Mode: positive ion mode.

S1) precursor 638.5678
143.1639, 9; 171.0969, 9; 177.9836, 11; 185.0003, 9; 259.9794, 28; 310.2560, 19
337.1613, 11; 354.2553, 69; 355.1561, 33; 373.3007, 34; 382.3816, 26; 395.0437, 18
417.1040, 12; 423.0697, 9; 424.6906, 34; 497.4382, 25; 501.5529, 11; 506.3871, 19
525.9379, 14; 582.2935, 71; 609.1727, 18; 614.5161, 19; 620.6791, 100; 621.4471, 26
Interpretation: Ion formula probably C39H76NO5+. This scan alone may not settle the call. Some main peaks are unassigned, so the spectrum may be mixed. Observed at 61.3 min.

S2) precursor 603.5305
91.0540, 4 = C7H7+; 93.0697, 25 = C7H9+; 95.0854, 100 = C7H11+; 97.0647, 5 = C6H9O+; 97.1010, 55 = C7H13+; 107.0853, 25 = C8H11+
109.1009, 62 = C8H13+; 111.0802, 6 = C7H11O+; 111.1166, 19 = C8H15+; 121.1009, 63 = C9H13+; 123.1165, 23 = C9H15+; 133.1006, 5 = C10H13+
135.1165, 54 = C10H15+; 137.1319, 8 = C10H17+; 139.1112, 5 = C9H15O+; 149.1321, 25 = C11H17+; 151.1479, 8 = C11H19+; 163.1476, 10 = C12H19+
165.1631, 8 = C12H21+; 189.1628, 6 = C14H21+; 203.1789, 7 = C15H23+; 247.2412, 12 = C18H31+; 264.2679, 34; 265.2681, 18
269.2251, 5 = C20H29+; 282.2785, 5; 287.2362, 10 = C20H31O+; 603.5262, 16 = precursor
Interpretation: Likely formula C39H72O5 ([M+H-H2O]+, ion C39H71O4+). Likely class: Glycerolipids. Estimated probability 0.88. Observed at 61.3 min.

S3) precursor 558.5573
264.2681, 41 = C18H34N+; 284.2943, 2; 292.2993, 100 = C20H38N+; 308.2943, 1; 558.5601, 23 = precursor
Interpretation: Likely formula C38H75NO3 ([M+H-2H2O]+, ion C38H72NO+). Estimated probability 0.79. Observed at 61.3 min.

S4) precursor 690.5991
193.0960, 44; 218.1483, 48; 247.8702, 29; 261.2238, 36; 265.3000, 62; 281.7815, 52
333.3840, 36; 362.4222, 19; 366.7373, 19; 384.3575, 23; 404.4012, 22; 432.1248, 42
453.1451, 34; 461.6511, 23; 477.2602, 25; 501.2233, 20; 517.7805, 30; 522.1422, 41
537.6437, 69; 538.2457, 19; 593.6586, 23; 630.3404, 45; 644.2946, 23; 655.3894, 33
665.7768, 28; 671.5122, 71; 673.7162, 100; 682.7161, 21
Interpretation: Ion formula probably C43H80NO5+. This scan alone may not settle the call. Observed at 61.3 min.

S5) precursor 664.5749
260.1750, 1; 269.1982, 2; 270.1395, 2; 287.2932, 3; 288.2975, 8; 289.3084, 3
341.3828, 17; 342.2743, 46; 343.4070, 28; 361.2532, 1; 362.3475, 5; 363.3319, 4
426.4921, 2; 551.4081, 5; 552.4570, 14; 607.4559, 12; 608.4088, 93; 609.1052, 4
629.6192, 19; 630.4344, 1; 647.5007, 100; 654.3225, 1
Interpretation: Ion formula C41H76NO5+; adduct and structure open. The selected precursor is its M+2 isotope peak. Observed at 61.4 min.

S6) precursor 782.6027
264.2267, 8; 391.4288, 3; 392.3264, 5 = C21H47NO3P+; 577.1617, 2; 590.7271, 6; 599.4753, 1
602.5884, 100 = C40H76NO2+ (loss of C5H9O5P); 604.6105, 15; 620.5934, 52 = C40H78NO3+ (loss of C5H7O4P); 723.5543, 3; 764.7902, 5; 782.5980, 3 = precursor
Interpretation: Ion formula probably C45H85NO7P+. This scan alone may not settle the call. Estimated probability 0.76. Observed at 61.4 min.

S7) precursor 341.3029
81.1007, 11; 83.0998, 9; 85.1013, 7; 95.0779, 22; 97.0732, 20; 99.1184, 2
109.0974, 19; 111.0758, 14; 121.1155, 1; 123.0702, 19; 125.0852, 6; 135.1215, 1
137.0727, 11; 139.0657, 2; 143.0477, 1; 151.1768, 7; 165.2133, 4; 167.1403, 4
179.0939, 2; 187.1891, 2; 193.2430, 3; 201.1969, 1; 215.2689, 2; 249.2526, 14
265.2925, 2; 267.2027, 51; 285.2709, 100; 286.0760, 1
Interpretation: Ion formula probably C21H41O3+. This scan alone may not settle the call. Some main peaks are unassigned, so the spectrum may be mixed. Observed at 61.4 min.

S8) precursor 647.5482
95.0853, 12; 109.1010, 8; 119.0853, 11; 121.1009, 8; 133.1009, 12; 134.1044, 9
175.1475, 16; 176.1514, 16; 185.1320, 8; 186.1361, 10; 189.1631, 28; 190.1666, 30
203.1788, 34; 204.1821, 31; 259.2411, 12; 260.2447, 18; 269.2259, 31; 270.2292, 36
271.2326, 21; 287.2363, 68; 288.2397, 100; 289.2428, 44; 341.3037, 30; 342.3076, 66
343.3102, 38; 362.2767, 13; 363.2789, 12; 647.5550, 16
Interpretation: Small ions: 133.1009 C10H13+, 121.1009 C9H13+, 119.0853 C9H11+, 109.1010 C8H13+, 95.0853 C7H11+. Observed at 61.4 min.

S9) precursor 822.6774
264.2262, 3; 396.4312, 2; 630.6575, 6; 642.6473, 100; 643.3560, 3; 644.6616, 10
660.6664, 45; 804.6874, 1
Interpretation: Ion formula C49H92NO8+; adduct and structure open. This scan alone may not settle the call. Observed at 61.4 min.

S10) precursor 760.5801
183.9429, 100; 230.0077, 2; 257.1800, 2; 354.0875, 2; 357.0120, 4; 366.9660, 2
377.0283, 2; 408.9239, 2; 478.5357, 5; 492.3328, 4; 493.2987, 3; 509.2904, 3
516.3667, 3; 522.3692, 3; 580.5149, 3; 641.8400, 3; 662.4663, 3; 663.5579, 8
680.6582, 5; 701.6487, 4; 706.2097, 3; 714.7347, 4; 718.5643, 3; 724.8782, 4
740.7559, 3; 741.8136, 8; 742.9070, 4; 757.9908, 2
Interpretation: Ion formula C42H83NO8P+; adduct and structure open. This scan alone may not settle the call. Observed at 61.4 min.

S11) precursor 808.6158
184.1815, 1; 262.2952, 3; 342.0916, 1; 392.1998, 38; 417.3740, 14; 573.1938, 1
616.7117, 5; 628.6730, 100 = C44H86N+ (loss of C3HO7P); 630.6058, 13; 646.6122, 54 = C42H80NO3+ (loss of C5H7O4P); 660.4437, 1; 749.6682, 2
790.6925, 8; 791.3972, 2; 806.3868, 1
Interpretation: Ion formula C47H87NO7P+; adduct and structure open. Likely class: Glycerophospholipids. This scan alone may not settle the call. Estimated probability 0.96. Observed at 61.5 min.

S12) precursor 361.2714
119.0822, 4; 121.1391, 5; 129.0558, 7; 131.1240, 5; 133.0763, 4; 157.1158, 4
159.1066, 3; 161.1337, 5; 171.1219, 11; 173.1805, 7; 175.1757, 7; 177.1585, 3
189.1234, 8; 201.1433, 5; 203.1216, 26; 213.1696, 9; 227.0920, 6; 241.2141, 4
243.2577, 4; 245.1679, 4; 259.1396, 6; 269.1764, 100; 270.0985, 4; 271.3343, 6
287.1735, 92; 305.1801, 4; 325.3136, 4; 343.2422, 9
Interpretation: Ion formula C23H37O3+; adduct and structure open. This scan alone may not settle the call. Some main peaks are unassigned, so the spectrum may be mixed. Observed at 61.5 min.

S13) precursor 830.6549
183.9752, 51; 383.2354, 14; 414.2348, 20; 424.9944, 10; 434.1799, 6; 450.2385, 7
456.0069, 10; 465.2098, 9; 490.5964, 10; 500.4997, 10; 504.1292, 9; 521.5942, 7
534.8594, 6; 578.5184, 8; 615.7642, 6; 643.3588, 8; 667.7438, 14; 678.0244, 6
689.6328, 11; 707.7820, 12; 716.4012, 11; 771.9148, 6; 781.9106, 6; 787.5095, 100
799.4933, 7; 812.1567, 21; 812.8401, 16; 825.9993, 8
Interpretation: Ion formula probably C47H93NO8P+. This scan alone may not settle the call. Observed at 61.5 min.

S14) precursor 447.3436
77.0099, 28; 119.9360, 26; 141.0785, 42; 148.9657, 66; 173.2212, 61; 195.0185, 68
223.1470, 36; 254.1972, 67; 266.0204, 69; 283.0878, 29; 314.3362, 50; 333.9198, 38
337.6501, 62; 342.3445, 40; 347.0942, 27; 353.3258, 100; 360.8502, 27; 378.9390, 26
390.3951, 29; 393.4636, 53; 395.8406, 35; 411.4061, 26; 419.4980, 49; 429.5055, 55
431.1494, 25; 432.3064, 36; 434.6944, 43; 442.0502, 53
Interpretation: Ion formula probably C28H47O4+. This scan alone may not settle the call. Some main peaks are unassigned, so the spectrum may be mixed. Observed at 61.6 min.

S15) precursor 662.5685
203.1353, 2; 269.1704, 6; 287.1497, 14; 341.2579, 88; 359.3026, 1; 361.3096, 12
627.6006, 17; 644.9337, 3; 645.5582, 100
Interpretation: Ion formula probably C41H76NO5+. Some main peaks are unassigned, so the spectrum may be mixed. Observed at 61.7 min.

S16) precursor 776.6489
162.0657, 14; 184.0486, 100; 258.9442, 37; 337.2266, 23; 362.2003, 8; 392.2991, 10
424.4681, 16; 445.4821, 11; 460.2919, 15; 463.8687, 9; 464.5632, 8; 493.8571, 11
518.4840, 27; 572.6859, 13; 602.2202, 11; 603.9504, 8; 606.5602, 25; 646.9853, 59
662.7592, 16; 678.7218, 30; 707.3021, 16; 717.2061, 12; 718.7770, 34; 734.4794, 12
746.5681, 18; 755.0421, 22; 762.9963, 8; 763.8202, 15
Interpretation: Ion formula probably C44H91NO7P+. Some main peaks are unassigned, so the spectrum may be mixed. Observed at 61.7 min.

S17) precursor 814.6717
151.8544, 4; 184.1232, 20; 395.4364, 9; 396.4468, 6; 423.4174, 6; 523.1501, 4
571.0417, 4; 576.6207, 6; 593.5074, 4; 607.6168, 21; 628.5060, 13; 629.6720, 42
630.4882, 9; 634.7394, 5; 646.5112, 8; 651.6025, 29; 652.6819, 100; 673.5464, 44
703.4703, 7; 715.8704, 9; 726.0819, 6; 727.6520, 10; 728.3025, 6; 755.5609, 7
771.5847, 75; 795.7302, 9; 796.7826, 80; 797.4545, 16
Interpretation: Ion formula probably C47H92NO9+. Another ion of the same compound would help confirm this. Observed at 61.7 min.

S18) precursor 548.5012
103.9186, 2; 107.0489, 100 = C7H7O+; 125.8387, 2; 149.0592, 62 = C9H9O2+; 163.1114, 9 = C11H15O+; 167.0697, 8 = C9H11O3+
225.1519, 2; 264.2677, 29 = C18H34N+; 276.0139, 2; 279.7452, 2; 282.2791, 5 = C18H36NO+; 328.8669, 2
328.8893, 2; 467.8503, 3; 476.4795, 2
Interpretation: Ion formula probably C35H66NO3+. Estimated probability 0.76. Observed at 61.8 min.

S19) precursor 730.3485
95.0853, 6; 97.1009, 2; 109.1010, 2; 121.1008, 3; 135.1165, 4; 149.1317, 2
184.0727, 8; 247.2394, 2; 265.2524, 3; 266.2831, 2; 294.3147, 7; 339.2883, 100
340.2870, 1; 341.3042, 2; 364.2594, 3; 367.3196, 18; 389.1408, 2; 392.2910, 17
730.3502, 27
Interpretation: Small ions: 95.0853 C7H11+. Ranked ion formulas (unconfirmed): C49H48NO5+ (score 0.10, explains 94%). Observed at 61.8 min.

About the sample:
Sample origin: Mus musculus
MS platform: LTQ Orbitrap Velos
Preparation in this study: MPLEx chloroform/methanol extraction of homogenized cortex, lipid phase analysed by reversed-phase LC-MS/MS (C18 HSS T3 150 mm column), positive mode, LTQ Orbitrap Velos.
Material: brain cortex
Time: 6 days
Method: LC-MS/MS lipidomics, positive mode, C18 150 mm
Extract: MPLEx chloroform/methanol, lipid phase
Treatment: wild-type West Nile virus
Strain: C57BL/6J
Data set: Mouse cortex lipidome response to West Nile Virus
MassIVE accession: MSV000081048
